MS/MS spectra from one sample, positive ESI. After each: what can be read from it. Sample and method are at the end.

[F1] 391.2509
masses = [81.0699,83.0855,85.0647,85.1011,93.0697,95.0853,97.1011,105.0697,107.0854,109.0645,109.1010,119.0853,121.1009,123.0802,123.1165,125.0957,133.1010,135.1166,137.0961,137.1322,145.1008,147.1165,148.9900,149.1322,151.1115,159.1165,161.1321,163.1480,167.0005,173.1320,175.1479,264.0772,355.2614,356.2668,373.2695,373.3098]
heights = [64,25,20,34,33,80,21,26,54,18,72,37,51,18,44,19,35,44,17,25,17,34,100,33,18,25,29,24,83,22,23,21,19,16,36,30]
label = ["C6H9+","C6H11+","C5H9O+","C6H13+","C7H9+","C7H11+","C7H13+","C8H9+","C8H11+","C7H9O+","C8H13+","C9H11+","","C8H11O+","C9H15+","C8H13O+","","C10H15+","C9H13O+","C10H17+","","","C4H5O4S+","C11H17+","C10H15O+","","C12H17+","C12H19+","C4H7O5S+","C13H17+","C13H19+","","","","",""]
-> C20H39O5S+; most likely C20H38O5S as [M+H]+. No structure assigned. This scan alone may not settle the call. RT 11.0 min.
Chance of each structure for C20H38O5S [M+H]+: CCCCC(CC)COC(=O)CS(=O)CC(=O)OCC(CC)CCCC (in silico) 0.09; bis(2-ethylhexyl) 2-hydroxysulfanylbutanedioate, CCCCC(CC)COC(=O)CC(SO)C(=O)OCC(CC)CCCC 0.03; something else 0.88

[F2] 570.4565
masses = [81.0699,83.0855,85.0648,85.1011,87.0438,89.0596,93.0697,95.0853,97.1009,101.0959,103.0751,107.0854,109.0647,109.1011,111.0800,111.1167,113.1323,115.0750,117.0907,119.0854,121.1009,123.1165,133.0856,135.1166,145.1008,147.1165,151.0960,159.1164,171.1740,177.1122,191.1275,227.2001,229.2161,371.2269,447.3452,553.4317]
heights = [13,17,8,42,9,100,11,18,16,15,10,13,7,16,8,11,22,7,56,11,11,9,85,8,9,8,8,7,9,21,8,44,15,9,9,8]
label = ["C6H9+","C6H11+","C5H9O+","C6H13+","C4H7O2+","C4H9O2+","C7H9+","C7H11+","C7H13+","C6H13O+","C5H11O2+","C8H11+","C7H9O+","C8H13+","C7H11O+","C8H15+","C8H17+","C6H11O2+","C6H13O2+","C9H11+","","C9H15+","","C10H15+","","","C6H15O4+","","C11H23O+","C8H17O4+","C9H19O4+","C14H27O2+","C14H29O2+","C16H35O9+ (C13H29N lost)","",""]
-> Best ion formula, uncertain: C29H64NO9+. This scan alone may not settle the call. RT 10.9 min.

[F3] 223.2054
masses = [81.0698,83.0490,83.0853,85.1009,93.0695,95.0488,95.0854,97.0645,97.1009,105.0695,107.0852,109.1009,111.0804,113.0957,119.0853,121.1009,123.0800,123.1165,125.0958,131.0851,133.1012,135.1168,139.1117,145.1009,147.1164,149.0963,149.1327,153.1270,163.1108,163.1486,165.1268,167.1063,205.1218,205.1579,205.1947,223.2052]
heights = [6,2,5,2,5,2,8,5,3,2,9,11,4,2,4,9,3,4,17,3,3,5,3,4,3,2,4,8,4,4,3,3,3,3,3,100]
label = ["C6H9+ (C9H18O lost)","C5H7O+ (C10H20 lost)","C6H11+ (C9H16O lost)","C6H13+ (C9H14O lost)","C7H9+ (C8H18O lost)","C6H7O+ (C9H20 lost)","C7H11+ (C8H16O lost)","C6H9O+ (C9H18 lost)","C7H13+ (C8H14O lost)","C8H9+ (C7H18O lost)","C8H11+ (C7H16O lost)","C8H13+ (C7H14O lost)","C7H11O+ (C8H16 lost)","C7H13O+ (C8H14 lost)","C9H11+ (C6H16O lost)","","C8H11O+ (C7H16 lost)","C9H15+ (C6H12O lost)","C8H13O+ (C7H14 lost)","","","C10H15+ (C5H12O lost)","C9H15O+ (C6H12 lost)","","","","C11H17+ (C4H10O lost)","C10H17O+ (C5H10 lost)","","C12H19+ (C3H8O lost)","C11H17O+ (C4H10 lost)","","","","C15H25+ (H2O lost)","C15H27O+ (precursor)"]
-> C15H27O+; most likely C15H26O as [M+H]+. No structure assigned. RT 10.9 min.

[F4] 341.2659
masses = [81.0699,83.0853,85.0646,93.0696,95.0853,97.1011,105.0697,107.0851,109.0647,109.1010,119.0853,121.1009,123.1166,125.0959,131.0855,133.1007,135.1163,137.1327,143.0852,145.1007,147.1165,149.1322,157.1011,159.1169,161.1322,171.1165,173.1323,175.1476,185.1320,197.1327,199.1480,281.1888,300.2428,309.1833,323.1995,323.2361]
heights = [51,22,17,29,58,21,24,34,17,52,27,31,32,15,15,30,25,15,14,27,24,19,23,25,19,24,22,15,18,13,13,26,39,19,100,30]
label = ["C6H9+","C6H11+","C5H9O+","C7H9+","C7H11+","C7H13+","C8H9+","C8H11+","C7H9O+","C8H13+","C9H11+","","C9H15+","C8H13O+","","","C10H15+","C10H17+","","","","C11H17+ (C7H21NaO4 lost)","","","C12H17+ (C6H21NaO4 lost)","","","C13H19+ (C5H19NaO4 lost)","","","","","","","",""]
-> C18H38NaO4+; most likely C18H38O4 as [M+Na]+. No structure assigned. This ion alone may not settle the call. RT 10.9 min.

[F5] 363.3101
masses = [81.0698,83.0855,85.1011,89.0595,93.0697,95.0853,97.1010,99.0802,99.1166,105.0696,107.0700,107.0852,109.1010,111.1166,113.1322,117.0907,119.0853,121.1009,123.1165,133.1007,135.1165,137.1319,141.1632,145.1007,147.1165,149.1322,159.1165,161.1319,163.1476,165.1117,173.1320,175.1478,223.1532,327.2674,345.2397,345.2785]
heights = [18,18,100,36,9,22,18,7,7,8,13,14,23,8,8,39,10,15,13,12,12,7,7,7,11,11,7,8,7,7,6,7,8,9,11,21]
label = ["C6H9+","C6H11+","C6H13+","","C7H9+","C7H11+","C7H13+","C6H11O+","C7H15+","C8H9+","C4H11O3+","C8H11+","C8H13+","C8H15+","C8H17+","C6H13O2+","C9H11+","","C9H15+","","C10H15+","C10H17+","C10H21+","","","C11H17+","","C12H17+","C12H19+","C7H17O4+ (C13H26O lost)","C13H17+ (C7H26O5 lost)","C13H19+ (C7H24O5 lost)","C10H23O5+ (C10H20 lost)","","",""]
-> C20H43O5+; most likely C20H42O5 as [M+H]+. No structure assigned. RT 10.8 min.

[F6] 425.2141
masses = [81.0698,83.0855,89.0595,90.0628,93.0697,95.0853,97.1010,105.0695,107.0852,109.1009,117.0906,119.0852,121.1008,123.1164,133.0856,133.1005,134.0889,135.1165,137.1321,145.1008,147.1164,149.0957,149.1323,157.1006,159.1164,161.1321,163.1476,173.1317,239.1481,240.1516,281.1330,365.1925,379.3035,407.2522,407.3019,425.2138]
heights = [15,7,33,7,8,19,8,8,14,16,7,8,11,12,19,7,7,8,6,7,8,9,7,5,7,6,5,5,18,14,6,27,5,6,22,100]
label = ["C6H9+","C6H11+","C4H9O2+","","C7H9+","C7H11+","C7H13+","C8H9+","C8H11+","C8H13+","C6H13O2+","C9H11+","","C9H15+","","","","C10H15+","C10H17+","","","C10H13O+","C11H17+","C12H13+","","C12H17+","C12H19+","C13H17+","C10H23O6+ (C10H11NaO2 lost)","","","C18H30NaO6+ (C2H4O2 lost)","","","","C20H34NaO8+ (precursor)"]
-> C20H34NaO8+; most likely C20H34O8 as [M+Na]+. No structure assigned. This scan alone may not settle the call. RT 10.8 min.

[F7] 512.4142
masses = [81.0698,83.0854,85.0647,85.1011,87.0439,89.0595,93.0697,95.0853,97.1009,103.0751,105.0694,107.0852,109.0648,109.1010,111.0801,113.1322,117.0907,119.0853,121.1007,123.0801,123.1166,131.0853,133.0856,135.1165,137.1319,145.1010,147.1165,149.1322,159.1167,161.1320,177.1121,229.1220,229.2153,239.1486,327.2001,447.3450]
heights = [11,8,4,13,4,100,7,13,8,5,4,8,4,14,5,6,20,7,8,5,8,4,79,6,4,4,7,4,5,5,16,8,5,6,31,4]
label = ["C6H9+","C6H11+","","C6H13+","","C4H9O2+","C7H9+","C7H11+","C7H13+","C5H11O2+","C8H9+","C8H11+","","C8H13+","C7H11O+","C8H17+","C6H13O2+","C9H11+","","C8H11O+","C9H15+","","","C10H15+","C10H17+","","","","","C12H17+","C8H17O4+","","C14H29O2+","C10H23O6+","C14H31O8+ (C12H27N lost)",""]
-> Best ion formula, uncertain: C26H58NO8+. RT 10.7 min.
Chance of each structure for C26H54O8 [M+NH4]+: Dodecylheptaglycol, CCCCCCCCCCCCOCCOCCOCCOCCOCCOCCOCCO 0.19; something else 0.81

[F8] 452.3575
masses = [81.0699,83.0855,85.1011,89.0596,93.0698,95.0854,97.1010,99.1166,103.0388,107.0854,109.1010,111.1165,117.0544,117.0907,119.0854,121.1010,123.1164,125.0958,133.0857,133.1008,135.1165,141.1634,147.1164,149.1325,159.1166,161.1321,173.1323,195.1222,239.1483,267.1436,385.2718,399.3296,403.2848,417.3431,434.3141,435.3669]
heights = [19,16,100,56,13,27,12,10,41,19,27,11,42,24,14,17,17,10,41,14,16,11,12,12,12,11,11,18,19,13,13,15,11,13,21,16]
label = ["C6H9+","C6H11+","C6H13+","C4H9O2+","C7H9+","C7H11+","C7H13+","C7H15+","C4H7O3+","C8H11+","C8H13+","C8H15+","C5H9O3+","C6H13O2+","C9H11+","","C9H15+","C8H13O+","","","C10H15+","C10H21+","","C11H17+","","C12H17+","C13H17+","C8H19O5+","C10H23O6+","C11H23O7+ (C12H27N lost)","","","","","",""]
-> C23H50NO7+; most likely C23H46O7 as [M+NH4]+. No structure assigned. This scan alone may not settle the call. RT 10.9 min.
Chance of each structure for C23H46O7 [M+NH4]+: C=CCCCCCCCCCOCCOCCOCCOCCOCCOCCO 0.07; CCCCCCCCCCCCOCCOCCOCCOCCOCCOC=O (in silico) 0.07; something else 0.86

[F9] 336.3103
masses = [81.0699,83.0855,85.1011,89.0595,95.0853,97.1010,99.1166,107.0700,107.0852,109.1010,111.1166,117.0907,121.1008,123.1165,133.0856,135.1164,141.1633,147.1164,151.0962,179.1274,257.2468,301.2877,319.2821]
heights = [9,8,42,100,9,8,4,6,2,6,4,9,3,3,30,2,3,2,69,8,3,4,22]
label = ["C6H9+","C6H11+","C6H13+","","C7H11+","C7H13+","C7H15+","C4H11O3+","","C8H13+","C8H15+","C6H13O2+","","","","","","","C6H15O4+ (C12H27N lost)","C8H19O4+ (C10H23N lost)","","",""]
-> [M+NH4]+ of C18H38O4; probably Triethylene Glycol Monododecyl Ether, CCCCCCCCCCCCOCCOCCOCCO or a near isomer. RT 10.9 min.
Chance of each structure for C18H38O4 [M+NH4]+: Triethylene Glycol Monododecyl Ether, CCCCCCCCCCCCOCCOCCOCCO 0.77; 2-[2-[2-(3-methylundecoxy)ethoxy]ethoxy]ethanol, CCCCCCCCC(C)CCOCCOCCOCCO 0.03; something else 0.20

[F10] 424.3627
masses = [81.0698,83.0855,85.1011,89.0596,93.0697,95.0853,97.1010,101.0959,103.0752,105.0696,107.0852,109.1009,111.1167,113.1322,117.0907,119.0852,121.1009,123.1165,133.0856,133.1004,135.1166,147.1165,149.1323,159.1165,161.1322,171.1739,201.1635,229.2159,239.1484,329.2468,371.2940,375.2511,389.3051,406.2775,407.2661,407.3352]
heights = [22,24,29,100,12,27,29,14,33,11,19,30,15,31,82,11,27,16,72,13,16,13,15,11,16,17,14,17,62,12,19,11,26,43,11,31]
label = ["C6H9+","C6H11+","C6H13+","","C7H9+","C7H11+","C7H13+","C6H13O+","C5H11O2+","C8H9+","C8H11+","C8H13+","C8H15+","C8H17+","C6H13O2+","C9H11+","","C9H15+","","","C10H15+","","C11H17+","","C12H17+","C11H23O+","C15H21+","C14H29O2+ (C8H21NO4 lost)","C10H23O6+ (C12H27N lost)","","","","","","","C22H47O6+ (NH3 lost)"]
-> [M+NH4]+ of C22H46O6; probably Laureth-5, CCCCCCCCCCCCOCCOCCOCCOCCOCCO or a near isomer. Class: Organooxygen compounds. RT 10.8 min.
Chance of each structure for C22H46O6 [M+NH4]+: Laureth-5, CCCCCCCCCCCCOCCOCCOCCOCCOCCO 0.23; something else 0.77

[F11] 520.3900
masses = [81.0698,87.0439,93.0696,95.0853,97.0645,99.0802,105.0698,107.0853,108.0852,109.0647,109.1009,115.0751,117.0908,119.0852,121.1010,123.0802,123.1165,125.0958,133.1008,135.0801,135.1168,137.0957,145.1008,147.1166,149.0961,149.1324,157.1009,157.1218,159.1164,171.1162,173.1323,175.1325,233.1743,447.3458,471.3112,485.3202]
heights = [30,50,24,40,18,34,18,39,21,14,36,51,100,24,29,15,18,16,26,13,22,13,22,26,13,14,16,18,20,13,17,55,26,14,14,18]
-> Low-mass fragments fit 173.1323 C13H17+, 171.1162 C13H15+, 157.1218 C9H17O2+, 157.1009 C12H13+, 149.1324 C11H17+, 149.0961 C10H13O+, 137.0957 C9H13O+, 135.1168 C10H15+, 135.0801 C9H11O+, 125.0958 C8H13O+, 123.1165 C9H15+, 123.0802 C8H11O+, 119.0852 C9H11+, 117.0908 C6H13O2+, 115.0751 C6H11O2+, 109.1009 C8H13+, 109.0647 C7H9O+, 107.0853 C8H11+, 105.0698 C8H9+, 99.0802 C6H11O+, 97.0645 C6H9O+, 95.0853 C7H11+, 93.0696 C7H9+, 87.0439 C4H7O2+, 81.0698 C6H9+. No confident formula. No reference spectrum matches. RT 10.9 min.

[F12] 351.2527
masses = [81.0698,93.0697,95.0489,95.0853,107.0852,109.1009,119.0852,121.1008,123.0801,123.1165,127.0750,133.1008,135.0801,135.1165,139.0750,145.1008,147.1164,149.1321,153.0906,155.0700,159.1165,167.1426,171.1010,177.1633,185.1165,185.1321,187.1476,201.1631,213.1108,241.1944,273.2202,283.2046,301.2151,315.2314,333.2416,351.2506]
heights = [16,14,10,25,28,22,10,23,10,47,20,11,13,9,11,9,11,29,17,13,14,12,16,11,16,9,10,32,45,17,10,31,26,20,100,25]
label = ["C6H9+","C7H9+","C6H7O+","C7H11+","C8H11+","C8H13+","C9H11+","","C8H11O+","C9H15+","C7H11O2+","","C9H11O+","C10H15+","C8H11O2+","","","C11H17+","C9H13O2+ (C12H22O2 lost)","C8H11O3+ (C13H24O lost)","","C11H19O+ (C10H16O3 lost)","C9H15O3+ (C12H20O lost)","C13H21+ (C8H14O4 lost)","C10H17O3+ (C11H18O lost)","C14H17+ (C7H18O4 lost)","C14H19+ (C7H16O4 lost)","C15H21+ (C6H14O4 lost)","C11H17O4+ (C10H18 lost)","C18H25+ (C3H10O4 lost)","C19H29O+ (C2H6O3 lost)","C20H27O+ (CH8O3 lost)","C20H29O2+ (CH6O2 lost)","C21H31O2+ (2 H2O lost)","C21H33O3+ (H2O lost)","C21H35O4+ (precursor)"]
-> C21H35O4+; most likely C21H34O4 as [M+H]+. No structure assigned. Class: Prenol lipids. RT 10.7 min.

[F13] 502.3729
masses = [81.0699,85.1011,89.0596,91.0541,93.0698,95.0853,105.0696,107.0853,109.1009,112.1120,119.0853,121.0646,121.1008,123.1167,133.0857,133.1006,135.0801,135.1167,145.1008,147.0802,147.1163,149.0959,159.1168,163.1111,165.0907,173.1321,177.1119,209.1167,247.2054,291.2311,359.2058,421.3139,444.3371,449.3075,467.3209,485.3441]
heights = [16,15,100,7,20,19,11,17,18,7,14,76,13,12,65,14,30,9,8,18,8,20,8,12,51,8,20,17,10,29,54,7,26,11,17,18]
label = ["C6H9+","C6H13+","","C7H7+","C7H9+","C7H11+","C8H9+","C8H11+","C8H13+","","C9H11+","C8H9O+","","C9H15+","","","C9H11O+","C10H15+","","C10H11O+","","C10H13O+","","C11H15O+","C10H13O2+","C13H17+","","C12H17O3+","C17H27O+","","C18H31O7+ (C9H21N lost)","C22H45O7+ (C5H7N lost)","","","",""]
-> Tentatively CCCCCCCCCc1ccc(OCCOCCOCCOCCOCCOCCO)cc1 or a related isomer (C27H48O7, [M+NH4]+). Class: Benzene and substituted derivatives. RT 10.8 min.
Chance of each structure for C27H48O7 [M+NH4]+: CCCCCCC(C)(C)c1ccc(OCCOCCOCCOCCOCCOCCO)cc1 0.21; CCCCCCCCCc1ccc(OCCOCCOCCOCCOCCOCCO)cc1 0.14; something else 0.65

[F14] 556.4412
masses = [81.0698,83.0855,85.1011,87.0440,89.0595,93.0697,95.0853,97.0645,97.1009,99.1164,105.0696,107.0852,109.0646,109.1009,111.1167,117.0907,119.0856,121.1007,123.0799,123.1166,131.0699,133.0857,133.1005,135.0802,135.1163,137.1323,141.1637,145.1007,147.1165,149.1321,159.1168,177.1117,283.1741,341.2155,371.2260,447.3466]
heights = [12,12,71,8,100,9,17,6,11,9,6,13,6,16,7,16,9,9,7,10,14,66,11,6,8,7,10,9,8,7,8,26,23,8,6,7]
label = ["C6H9+","C6H11+","C6H13+","C4H7O2+","C4H9O2+","C7H9+","C7H11+","C6H9O+","C7H13+","C7H15+","C8H9+","C8H11+","C7H9O+","C8H13+","C8H15+","C6H13O2+","C9H11+","","C8H11O+","C9H15+","C6H11O3+","","","C9H11O+","C10H15+","C10H17+","C10H21+","","","C11H17+","","C8H17O4+","C12H27O7+","C15H33O8+","C16H35O9+ (C12H27N lost)",""]
-> Tentatively Octaethylene glycol monododecyl ether, CCCCCCCCCCCCOCCOCCOCCOCCOCCOCCOCCOCCO or a related isomer (C28H58O9, [M+NH4]+). RT 10.8 min.
Chance of each structure for C28H58O9 [M+NH4]+: CCCCCCCCCCOCC(C)OCC(C)OCCOCCOCCOCCOCCOCCO 0.30; Octaethylene glycol monododecyl ether, CCCCCCCCCCCCOCCOCCOCCOCCOCCOCCOCCOCCO 0.12; something else 0.58

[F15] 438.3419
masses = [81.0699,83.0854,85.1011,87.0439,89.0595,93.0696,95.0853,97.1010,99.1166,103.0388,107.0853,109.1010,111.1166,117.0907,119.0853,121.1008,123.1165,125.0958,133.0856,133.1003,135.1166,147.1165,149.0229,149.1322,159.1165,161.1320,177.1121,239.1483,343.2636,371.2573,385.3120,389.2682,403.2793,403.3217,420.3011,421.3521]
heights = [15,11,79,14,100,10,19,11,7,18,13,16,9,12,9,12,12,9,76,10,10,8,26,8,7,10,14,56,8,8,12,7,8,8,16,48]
label = ["C6H9+","C6H11+","C6H13+","C4H7O2+","C4H9O2+","C7H9+","C7H11+","C7H13+","C7H15+","C4H7O3+","C8H11+","C8H13+","C8H15+","C6H13O2+","C9H11+","","C9H15+","C8H13O+","","","C10H15+","","","C11H17+","","C12H17+","C8H17O4+","C10H23O6+ (C12H25NO lost)","","","","","","","",""]
-> C22H48NO7+; most likely C22H44O7 as [M+NH4]+. No structure assigned. RT 10.8 min.
Chance of each structure for C22H44O7 [M+NH4]+: 3,6,9,12,15-Pentaoxaheptacosanoicacid, CCCCCCCCCCCCOCCOCCOCCOCCOCC(=O)O 0.30; CCCCCCCCCCCCOC(=O)COCCOCCOCCOCCO (in silico) 0.03; something else 0.67

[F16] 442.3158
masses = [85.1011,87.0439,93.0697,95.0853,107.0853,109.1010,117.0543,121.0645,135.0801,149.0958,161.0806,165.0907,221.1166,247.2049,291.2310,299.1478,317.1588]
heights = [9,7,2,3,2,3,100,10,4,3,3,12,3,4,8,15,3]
label = ["C6H13+","C4H7O2+","","","","","C5H9O3+","C8H9O+","","","","C10H13O2+","","","C19H31O2+ (C5H13NO4 lost)","C15H23O6+ (C9H21N lost)",""]
-> Tentatively CCCCCCCCCc1ccc(OCCOCCOCCOCC(=O)OC)cc1 or a related isomer (C24H40O6, [M+NH4]+). Class: Phenol ethers. RT 11.0 min.
Chance of each structure for C24H40O6 [M+NH4]+: CCCCCCCCCc1ccc(OCCOCCOCCOCC(=O)OC)cc1 0.43; CCCCCCC(C)(C)c1ccc(OCCOCCOCCOCC(=O)OC)cc1 (in silico) 0.04; something else 0.53
